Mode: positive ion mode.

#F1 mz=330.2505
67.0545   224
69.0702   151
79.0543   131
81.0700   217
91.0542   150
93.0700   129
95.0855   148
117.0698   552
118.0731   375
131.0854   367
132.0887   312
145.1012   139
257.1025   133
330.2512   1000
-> Likely the lipid FA 22:5;O (C22H34O3, [M+H-H2O]+). The selected precursor is its M+1 isotope peak. Observed at 5.8 min.

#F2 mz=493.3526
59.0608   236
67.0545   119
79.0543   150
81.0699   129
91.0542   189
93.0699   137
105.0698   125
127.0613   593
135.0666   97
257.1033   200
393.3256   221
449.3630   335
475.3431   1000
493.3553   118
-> Mass differences fit CO2 to 449.3630. Small ions: 135.0666 C6H7N4+, 105.0698 C8H9+, 93.0699 C7H9+, 91.0542 C7H7+, 81.0699 C6H9+, 79.0543 C6H7+, 67.0545 C5H7+, 59.0608 C2H7N2+. Possible markers: 91.0542 (benzyl or tropylium). Candidate ion formulas, none certain: C30H45N4O2+ (score 0.46, explains 100%). Observed at 5.9 min.

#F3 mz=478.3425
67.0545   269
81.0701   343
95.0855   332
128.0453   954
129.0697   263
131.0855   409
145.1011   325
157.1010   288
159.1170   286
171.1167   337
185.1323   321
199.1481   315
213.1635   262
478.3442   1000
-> Small ions: 171.1167 C13H15+, 159.1170 C12H15+, 157.1010 C12H13+, 145.1011 C11H13+, 131.0855 C10H11+, 129.0697 C10H9+, 95.0855 C7H11+, 81.0701 C6H9+, 67.0545 C5H7+. Candidate ion formulas, none certain: C30H44N3O2+ (score 0.45, explains 100%). Observed at 5.9 min.

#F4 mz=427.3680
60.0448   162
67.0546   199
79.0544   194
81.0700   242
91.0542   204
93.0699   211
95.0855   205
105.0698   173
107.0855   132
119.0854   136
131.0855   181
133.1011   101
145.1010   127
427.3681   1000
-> Candidate ion formulas, none certain: C28H47N2O+ (score 0.74, explains 100%). If right, neutral C28H46N2O, [M+H]+. Assuming C28H47N2O+: peaks explained: 145.1010 C11H13+, 133.1011 C10H13+, 131.0855 C10H11+, 119.0854 C9H11+, 107.0855 C8H11+, 105.0698 C8H9+, 95.0855 C7H11+, 93.0699 C7H9+, 91.0542 C7H7+, 81.0700 C6H9+, 79.0544 C6H7+, 67.0546 C5H7+, 60.0448 C2H6NO+. Observed at 5.9 min.

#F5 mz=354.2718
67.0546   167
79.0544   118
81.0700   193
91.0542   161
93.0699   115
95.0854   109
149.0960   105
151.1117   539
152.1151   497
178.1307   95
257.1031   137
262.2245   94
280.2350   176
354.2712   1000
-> Ion formula C21H37O4+; adduct and structure open. The selected precursor is its M+1 isotope peak. Observed at 5.6 min.

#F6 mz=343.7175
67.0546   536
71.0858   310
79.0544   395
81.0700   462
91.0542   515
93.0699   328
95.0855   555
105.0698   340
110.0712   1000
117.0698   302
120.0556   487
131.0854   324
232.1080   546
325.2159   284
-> Small ions: 131.0854 C10H11+, 120.0556 C6H6N3+, 117.0698 C9H9+, 110.0712 C5H8N3+, 105.0698 C8H9+, 95.0855 C7H11+, 93.0699 C7H9+, 91.0542 C7H7+, 81.0700 C6H9+, 79.0544 C6H7+, 71.0858 C5H11+, 67.0546 C5H7+. Possible markers: 110.0712 (histidine immonium), 91.0542 (benzyl or tropylium). Observed at 5.5 min.

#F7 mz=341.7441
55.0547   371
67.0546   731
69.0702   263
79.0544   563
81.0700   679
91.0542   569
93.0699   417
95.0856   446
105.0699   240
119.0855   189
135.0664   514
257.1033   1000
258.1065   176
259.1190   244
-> Small ions: 135.0664 C6H7N4+, 119.0855 C9H11+, 105.0699 C8H9+, 95.0856 C7H11+, 93.0699 C7H9+, 91.0542 C7H7+, 81.0700 C6H9+, 79.0544 C6H7+, 69.0702 C5H9+, 67.0546 C5H7+. Possible markers: 91.0542 (benzyl or tropylium). Observed at 5.6 min.

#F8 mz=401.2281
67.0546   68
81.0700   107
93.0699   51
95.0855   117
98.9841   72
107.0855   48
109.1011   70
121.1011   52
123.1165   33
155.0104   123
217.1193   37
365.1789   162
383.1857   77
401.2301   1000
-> Small ions: 123.1165 C9H15+, 121.1011 C9H13+, 109.1011 C8H13+, 107.0855 C8H11+, 95.0855 C7H11+, 93.0699 C7H9+, 81.0700 C6H9+, 67.0546 C5H7+. Observed at 5.5 min.

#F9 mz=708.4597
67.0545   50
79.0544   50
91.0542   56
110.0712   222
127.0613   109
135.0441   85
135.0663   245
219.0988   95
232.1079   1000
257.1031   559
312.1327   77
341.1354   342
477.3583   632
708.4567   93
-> Small ions: 135.0663 C6H7N4+, 110.0712 C5H8N3+, 91.0542 C7H7+. Possible markers: 110.0712 (histidine immonium). Observed at 5.8 min.

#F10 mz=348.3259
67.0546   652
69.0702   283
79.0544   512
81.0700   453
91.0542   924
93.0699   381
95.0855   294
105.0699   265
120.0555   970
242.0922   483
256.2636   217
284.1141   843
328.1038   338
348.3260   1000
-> Best ion formula, uncertain: C23H42NO+. Observed at 5.6 min.
Peak assignments: 348.3260 C23H42NO+ (precursor); 256.2636 C16H34NO+ (C7H8 lost); 105.0699 C8H9+; 95.0855 C7H11+; 93.0699 C7H9+; 91.0542 C7H7+; 81.0700 C6H9+; 79.0544 C6H7+; 69.0702 C5H9+; 67.0546 C5H7+

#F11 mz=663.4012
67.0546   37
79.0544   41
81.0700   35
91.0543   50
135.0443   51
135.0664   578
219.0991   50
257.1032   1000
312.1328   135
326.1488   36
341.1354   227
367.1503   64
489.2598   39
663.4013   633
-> Small ions: 135.0664 C6H7N4+, 91.0543 C7H7+. Observed at 5.5 min.

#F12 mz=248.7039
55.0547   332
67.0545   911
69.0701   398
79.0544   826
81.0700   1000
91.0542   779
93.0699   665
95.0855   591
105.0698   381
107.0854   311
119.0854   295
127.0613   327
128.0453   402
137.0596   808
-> Unassigned. Observed at 5.8 min.

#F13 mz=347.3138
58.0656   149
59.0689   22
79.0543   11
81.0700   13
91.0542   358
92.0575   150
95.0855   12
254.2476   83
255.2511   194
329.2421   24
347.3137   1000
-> Best ion formula, uncertain: C23H40NO+. The selected precursor is its M+1 isotope peak. Observed at 5.6 min.

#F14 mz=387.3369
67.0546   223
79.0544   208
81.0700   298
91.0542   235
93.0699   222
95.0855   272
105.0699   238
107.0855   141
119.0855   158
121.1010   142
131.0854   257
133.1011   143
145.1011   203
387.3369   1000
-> Best ion formula, uncertain: C25H43N2O+. This ion alone may not settle the call. Observed at 5.7 min.
Peak assignments: 387.3369 C25H43N2O+ (precursor); 145.1011 C11H13+; 133.1011 C10H13+; 131.0854 C10H11+; 121.1010 C9H13+; 119.0855 C9H11+; 107.0855 C8H11+; 105.0699 C8H9+; 95.0855 C7H11+; 93.0699 C7H9+; 91.0542 C7H7+; 81.0700 C6H9+; 79.0544 C6H7+; 67.0546 C5H7+

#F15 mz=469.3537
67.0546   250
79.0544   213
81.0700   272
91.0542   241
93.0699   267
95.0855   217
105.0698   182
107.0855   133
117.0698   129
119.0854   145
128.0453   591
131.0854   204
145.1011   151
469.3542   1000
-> Small ions: 145.1011 C11H13+, 131.0854 C10H11+, 119.0854 C9H11+, 117.0698 C9H9+, 107.0855 C8H11+, 105.0698 C8H9+, 95.0855 C7H11+, 93.0699 C7H9+, 91.0542 C7H7+, 81.0700 C6H9+, 79.0544 C6H7+, 67.0546 C5H7+. Possible markers: 91.0542 (benzyl or tropylium). Candidate ion formulas, none certain: C28H45N4O2+ (score 0.46, explains 97%). Observed at 5.7 min.

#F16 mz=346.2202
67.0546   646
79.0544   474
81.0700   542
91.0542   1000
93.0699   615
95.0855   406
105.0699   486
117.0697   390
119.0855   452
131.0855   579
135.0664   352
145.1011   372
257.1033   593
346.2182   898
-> Candidate ion formulas, none certain: C21H32NOS+ (score 0.68, explains 86%). If right, neutral C21H31NOS, [M+H]+. Assuming C21H32NOS+: fragments: 145.1011 C11H13+, 131.0855 C10H11+, 119.0855 C9H11+, 117.0697 C9H9+, 105.0699 C8H9+, 95.0855 C7H11+, 93.0699 C7H9+, 91.0542 C7H7+, 81.0700 C6H9+, 79.0544 C6H7+, 67.0546 C5H7+. Observed at 5.8 min.

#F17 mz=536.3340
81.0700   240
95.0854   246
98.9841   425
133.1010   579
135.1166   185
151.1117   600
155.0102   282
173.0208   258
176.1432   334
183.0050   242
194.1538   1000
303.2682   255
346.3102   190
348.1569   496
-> [M+H]+ of C26H50NO8P; a weak lead is CCCCCCC=CCCCCCCCCCC(=O)NCCOP(=O)(O)OCC(O)COC(=O)CC or something close to it. Observed at 5.7 min.
Peak assignments: 348.1569 C15H27NO6P+ (C11H24O2 lost); 346.3102 C23H40NO+ (C3H11O7P lost); 303.2682 C21H35O+; 194.1538 C12H20NO+; 183.0050 C4H8O6P+; 176.1432 C12H18N+; 173.0208 C3H10O6P+; 155.0102 C3H8O5P+; 151.1117 C10H15O+; 135.1166 C10H15+; 133.1010 C10H13+; 98.9841 H4O4P+; 95.0854 C7H11+; 81.0700 C6H9+

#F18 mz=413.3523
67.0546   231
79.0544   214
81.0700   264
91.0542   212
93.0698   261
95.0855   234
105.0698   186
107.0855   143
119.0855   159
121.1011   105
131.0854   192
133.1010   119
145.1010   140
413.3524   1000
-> Candidate ion formulas, none certain: C27H45N2O+ (score 0.74, explains 100%). If right, neutral C27H44N2O, [M+H]+. Assuming C27H45N2O+: main product ions: 145.1010 C11H13+, 133.1010 C10H13+, 131.0854 C10H11+, 121.1011 C9H13+, 119.0855 C9H11+, 107.0855 C8H11+, 105.0698 C8H9+, 95.0855 C7H11+, 93.0698 C7H9+, 91.0542 C7H7+, 81.0700 C6H9+, 79.0544 C6H7+, 67.0546 C5H7+. Observed at 5.8 min.

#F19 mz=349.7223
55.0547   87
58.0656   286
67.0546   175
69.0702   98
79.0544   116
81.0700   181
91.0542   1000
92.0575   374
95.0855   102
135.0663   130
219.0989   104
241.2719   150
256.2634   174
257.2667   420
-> Small ions: 135.0663 C6H7N4+, 95.0855 C7H11+, 91.0542 C7H7+, 81.0700 C6H9+, 79.0544 C6H7+, 69.0702 C5H9+, 67.0546 C5H7+, 58.0656 C3H8N+, 55.0547 C4H7+. Possible markers: 91.0542 (benzyl or tropylium). Observed at 5.5 min.

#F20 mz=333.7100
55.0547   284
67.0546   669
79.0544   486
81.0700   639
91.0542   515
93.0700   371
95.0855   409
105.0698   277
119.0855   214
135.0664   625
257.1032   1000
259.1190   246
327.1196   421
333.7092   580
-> Small ions: 119.0855 C9H11+, 105.0698 C8H9+, 95.0855 C7H11+, 93.0700 C7H9+, 91.0542 C7H7+, 81.0700 C6H9+, 79.0544 C6H7+, 67.0546 C5H7+. Possible markers: 91.0542 (benzyl or tropylium). Observed at 5.6 min.

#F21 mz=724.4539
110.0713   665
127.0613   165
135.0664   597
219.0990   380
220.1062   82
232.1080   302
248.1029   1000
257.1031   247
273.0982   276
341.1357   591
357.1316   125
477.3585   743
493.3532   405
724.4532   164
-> Small ions: 135.0664 C6H7N4+, 110.0713 C5H8N3+. Possible markers: 110.0713 (histidine immonium). Observed at 5.7 min.

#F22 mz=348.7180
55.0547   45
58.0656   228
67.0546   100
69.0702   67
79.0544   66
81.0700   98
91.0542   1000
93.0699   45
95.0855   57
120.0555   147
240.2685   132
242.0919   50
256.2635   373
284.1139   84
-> Small ions: 120.0555 C6H6N3+, 95.0855 C7H11+, 91.0542 C7H7+, 81.0700 C6H9+, 79.0544 C6H7+, 69.0702 C5H9+, 67.0546 C5H7+. Possible markers: 91.0542 (benzyl or tropylium). Observed at 5.6 min.

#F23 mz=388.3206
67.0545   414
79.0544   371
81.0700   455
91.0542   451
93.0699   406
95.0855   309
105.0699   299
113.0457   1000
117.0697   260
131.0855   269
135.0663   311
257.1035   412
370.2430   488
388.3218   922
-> Best ion formula, uncertain: C25H42NO2+. Observed at 5.8 min.
Peak assignments: 388.3218 C25H42NO2+ (precursor); 131.0855 C10H11+; 117.0697 C9H9+; 105.0699 C8H9+; 95.0855 C7H11+; 93.0699 C7H9+; 91.0542 C7H7+; 81.0700 C6H9+; 79.0544 C6H7+; 67.0545 C5H7+

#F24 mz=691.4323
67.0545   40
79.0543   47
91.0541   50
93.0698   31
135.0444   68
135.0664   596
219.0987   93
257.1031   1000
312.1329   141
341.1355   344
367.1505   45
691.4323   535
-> Small ions: 135.0664 C6H7N4+, 91.0541 C7H7+. Observed at 5.9 min.

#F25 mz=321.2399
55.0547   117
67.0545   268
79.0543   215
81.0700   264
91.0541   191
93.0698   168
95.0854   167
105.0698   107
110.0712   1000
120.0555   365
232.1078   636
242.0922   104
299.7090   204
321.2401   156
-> Ion formula C18H34NaO3+; adduct and structure open. This ion alone may not settle the call. Observed at 5.9 min.

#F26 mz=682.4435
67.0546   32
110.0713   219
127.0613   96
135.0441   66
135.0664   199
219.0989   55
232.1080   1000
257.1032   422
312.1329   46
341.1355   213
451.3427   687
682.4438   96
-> Small ions: 135.0664 C6H7N4+, 110.0713 C5H8N3+. Possible markers: 110.0713 (histidine immonium). Observed at 5.7 min.

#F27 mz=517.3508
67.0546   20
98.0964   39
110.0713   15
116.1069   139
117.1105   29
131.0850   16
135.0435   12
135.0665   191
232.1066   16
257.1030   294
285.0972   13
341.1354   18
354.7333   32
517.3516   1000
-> Small ions: 135.0665 C6H7N4+, 116.1069 C6H14NO+, 110.0713 C5H8N3+, 98.0964 C6H12N+, 67.0546 C5H7+. Observed at 5.9 min.

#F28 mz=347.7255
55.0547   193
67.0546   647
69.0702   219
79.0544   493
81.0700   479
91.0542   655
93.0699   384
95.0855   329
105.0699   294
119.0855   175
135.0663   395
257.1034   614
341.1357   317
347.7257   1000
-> Small ions: 135.0663 C6H7N4+, 119.0855 C9H11+, 105.0699 C8H9+, 95.0855 C7H11+, 93.0699 C7H9+, 91.0542 C7H7+, 81.0700 C6H9+, 79.0544 C6H7+, 69.0702 C5H9+, 67.0546 C5H7+. Possible markers: 91.0542 (benzyl or tropylium). Observed at 5.7 min.

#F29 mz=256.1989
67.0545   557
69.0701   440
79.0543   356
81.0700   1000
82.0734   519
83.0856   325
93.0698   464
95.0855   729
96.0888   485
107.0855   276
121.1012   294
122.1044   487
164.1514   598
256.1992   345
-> Unknown. Observed at 5.6 min.

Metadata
Source given for the study: environmental samples
Acquired on: Q Exactive
Run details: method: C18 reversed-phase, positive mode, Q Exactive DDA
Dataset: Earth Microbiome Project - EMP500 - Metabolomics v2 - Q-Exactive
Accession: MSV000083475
